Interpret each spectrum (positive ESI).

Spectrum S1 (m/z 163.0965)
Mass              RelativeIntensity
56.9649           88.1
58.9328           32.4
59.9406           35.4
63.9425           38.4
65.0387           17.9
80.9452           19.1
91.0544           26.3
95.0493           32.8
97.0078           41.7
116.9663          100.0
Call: Tentative composition C7H15O4+. Some main peaks are unassigned, so the spectrum may be mixed. Energy setting: 80.

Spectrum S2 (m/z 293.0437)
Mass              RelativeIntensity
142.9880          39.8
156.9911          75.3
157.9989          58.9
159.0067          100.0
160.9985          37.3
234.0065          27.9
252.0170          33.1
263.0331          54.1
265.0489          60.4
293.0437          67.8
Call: Losses from the precursor: CO to 265.0489, CH2O to 263.0331. Formula candidates: C12H10ClN4O3+ (score 0.23, explains 97%). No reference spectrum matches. Energy setting: 25.

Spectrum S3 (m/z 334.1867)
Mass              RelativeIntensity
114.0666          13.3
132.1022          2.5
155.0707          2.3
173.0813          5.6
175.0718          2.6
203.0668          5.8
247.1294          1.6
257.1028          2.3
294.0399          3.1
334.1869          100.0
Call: By mass alone: 173.0813 C8H13O4+, 155.0707 C8H11O3+, 132.1022 C6H14NO2+, 114.0666 C4H8N3O+. No formula scored well. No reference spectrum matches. Energy setting: 15.

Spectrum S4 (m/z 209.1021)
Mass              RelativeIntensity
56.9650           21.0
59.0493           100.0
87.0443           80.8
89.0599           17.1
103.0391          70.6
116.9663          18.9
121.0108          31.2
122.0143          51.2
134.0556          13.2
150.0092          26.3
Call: By mass alone: 103.0391 C4H7O3+, 89.0599 C4H9O2+, 87.0443 C4H7O2+, 59.0493 C3H7O+. No formula scored well. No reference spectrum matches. Energy setting: 60.

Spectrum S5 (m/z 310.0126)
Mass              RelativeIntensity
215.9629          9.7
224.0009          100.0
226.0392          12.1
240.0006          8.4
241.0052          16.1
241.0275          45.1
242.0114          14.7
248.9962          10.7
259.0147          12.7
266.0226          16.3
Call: Reads as metal adduct ion. Confidence 0.57. Energy setting: 25.

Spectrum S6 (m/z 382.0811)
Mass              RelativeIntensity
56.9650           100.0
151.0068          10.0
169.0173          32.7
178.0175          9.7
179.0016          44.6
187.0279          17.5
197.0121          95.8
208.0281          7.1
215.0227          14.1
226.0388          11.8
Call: Reads as calcium adduct ion (CaC15H20NO8+). Confidence 0.62. Energy setting: 80.

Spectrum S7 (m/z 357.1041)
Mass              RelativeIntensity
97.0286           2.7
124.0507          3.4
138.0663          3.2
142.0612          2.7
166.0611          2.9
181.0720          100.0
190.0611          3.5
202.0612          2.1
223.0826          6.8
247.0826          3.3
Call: Losses from the precursor: C6H8O6 to 181.0720. Formula candidates: C13H17N4O8+ (score 0.30, explains 100%). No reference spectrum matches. Energy setting: 40.

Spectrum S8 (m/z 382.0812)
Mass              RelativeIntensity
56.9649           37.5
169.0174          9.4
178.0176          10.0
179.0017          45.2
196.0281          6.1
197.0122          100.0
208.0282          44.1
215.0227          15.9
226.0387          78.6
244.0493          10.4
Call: Reads as calcium adduct ion (CaC15H20NO8+). Confidence 0.62. Energy setting: 60.

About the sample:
Species named by the depositors: Homo sapiens
Project: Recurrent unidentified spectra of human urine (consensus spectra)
